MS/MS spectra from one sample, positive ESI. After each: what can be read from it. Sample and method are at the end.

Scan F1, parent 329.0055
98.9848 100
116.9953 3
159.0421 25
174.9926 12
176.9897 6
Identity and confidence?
Best ion formula, uncertain: C9H19Cl3O4P+. What was isolated is the M+2 isotope of that ion. Elutes at 11.2 min. CE 27.5.

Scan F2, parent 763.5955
86.0972 6 C5H12N+
97.0083 3
125.0002 2
184.0738 100 C5H15NO4P+
185.0772 34
186.0781 23
187.0814 3
Identity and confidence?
Best ion formula, uncertain: C41H84N2O8P+. Elutes at 11.2 min. CE 27.5.

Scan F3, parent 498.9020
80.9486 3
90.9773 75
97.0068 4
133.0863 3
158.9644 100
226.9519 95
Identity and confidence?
Likely salt cluster ion: C7H3O10F6Na6+. Elutes at 11.2 min. CE 27.5.

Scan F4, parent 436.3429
57.0708 19 C4H9+
71.0864 24 C5H11+
74.0973 5
89.0606 3
96.9224 6
97.0086 4
106.9512 2
113.1329 3
118.8687 2
128.9542 3
149.0237 100 C8H5O3+
164.9209 25
167.0344 35 C8H7O4+
191.0704 13 C11H11O3+
195.1229 2
209.0813 22 C11H13O4+
232.9085 50
300.8962 9
406.3008 2
What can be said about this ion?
[M+NH4]+ of C26H42O4; a weak lead is Diisononyl phthalate, CC(C)CCCCCCOC(=O)c1ccccc1C(=O)OCCCCCCC(C)C or something close to it. Class: Benzene and substituted derivatives. Elutes at 11.2 min. CE 27.5.
Ranked candidates for C26H42O4 [M+NH4]+: 0.27 Diisononyl phthalate, CC(C)CCCCCCOC(=O)c1ccccc1C(=O)OCCCCCCC(C)C; 0.03 3-O-pentadecyl 1-O-propyl benzene-1,3-dicarboxylate, CCCCCCCCCCCCCCCOC(=O)c1cccc(C(=O)OCCC)c1; 0.03 Dinonyl phthalate, CCCCCCCCCOC(=O)c1ccccc1C(=O)OCCCCCCCCC; 0.03 Octyl decyl phthalate, CCCCCCCCCCOC(=O)c1ccccc1C(=O)OCCCCCCCC; 0.64 other

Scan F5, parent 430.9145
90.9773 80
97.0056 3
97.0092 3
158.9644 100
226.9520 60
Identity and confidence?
Likely salt cluster ion: C6H6O12Na7+. Elutes at 11.2 min. CE 27.5.

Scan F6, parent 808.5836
71.0737 3
81.0705 2
83.0864 3
86.0972 36 C5H12N+
90.9773 3
95.0862 4 C7H11+
97.0064 4
123.1173 2
146.9821 100 C2H5NaO4P+
184.0739 23
207.0397 4 C5H13NaO5P+
216.9233 4
226.9517 4
264.9286 4
265.2535 4 C18H33O+
467.2538 4 C23H41NaO6P+
504.3481 3
603.5355 20
625.5181 60
681.4847 3
749.5134 13 C41H75NaO8P+ (C3H9N lost)
808.5818 5 precursor
Identity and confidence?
Likely formula C44H84NO8P ([M+Na]+, ion C44H84NNaO8P+). Class: Glycerophospholipids. Elutes at 11.2 min. CE 27.5.

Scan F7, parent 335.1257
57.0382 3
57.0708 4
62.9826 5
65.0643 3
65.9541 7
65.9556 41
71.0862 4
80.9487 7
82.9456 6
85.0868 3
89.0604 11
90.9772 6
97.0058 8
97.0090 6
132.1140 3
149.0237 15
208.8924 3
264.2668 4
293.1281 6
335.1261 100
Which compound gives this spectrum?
Ion formula C19H20NaO4+; adduct and structure open. Another ion of the same compound would help confirm this. Elutes at 11.2 min. CE 27.5.

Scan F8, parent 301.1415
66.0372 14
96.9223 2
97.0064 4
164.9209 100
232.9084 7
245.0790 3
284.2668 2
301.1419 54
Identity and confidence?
Ion formula C16H22NaO4+; adduct and structure open. Another ion of the same compound would help confirm this. Much of the strong signal is not assigned to this ion. Elutes at 11.2 min. CE 27.5.

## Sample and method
Sample origin: Homo sapiens
Acquired on: Thermo Q Exactive Orbitrap
Extract: ACN phase
Treatment: adipogenic differentiation cocktail
Strain: TERT-hWA
Method: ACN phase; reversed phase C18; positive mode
Time: day 19
Material: Adipocyte spheroids
Project: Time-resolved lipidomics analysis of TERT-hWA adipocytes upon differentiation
